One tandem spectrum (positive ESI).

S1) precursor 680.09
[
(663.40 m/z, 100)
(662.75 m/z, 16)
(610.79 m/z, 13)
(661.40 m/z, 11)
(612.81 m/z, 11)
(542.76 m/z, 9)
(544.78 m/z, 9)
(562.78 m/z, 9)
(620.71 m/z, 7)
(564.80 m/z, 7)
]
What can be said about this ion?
Likely inorganic or metal-containing ion. Observed at 54.8 min.

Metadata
Source: Pelagomonas sp.
MS platform: LTQ XL
Study design: Total lipid extracts of five marine eukaryotic phytoplankton cultures were profiled by intact polar lipid mass spectrometry in positive mode. The design compares lipid profiles across different phytoplankton species, with one Pelagomonas culture grown without iron.
Preparation in this study: Total lipid extracts of phytoplankton cultures analysed by LC-MS on an LTQ XL in positive ion mode.
Sample metadata: medium: iron-free medium; strain: CCMP1756; extract: total lipid extract; method: LTQ XL, positive mode
Dataset: Eukaryotic marine phytoplankton cultures total lipid extracts positive mode
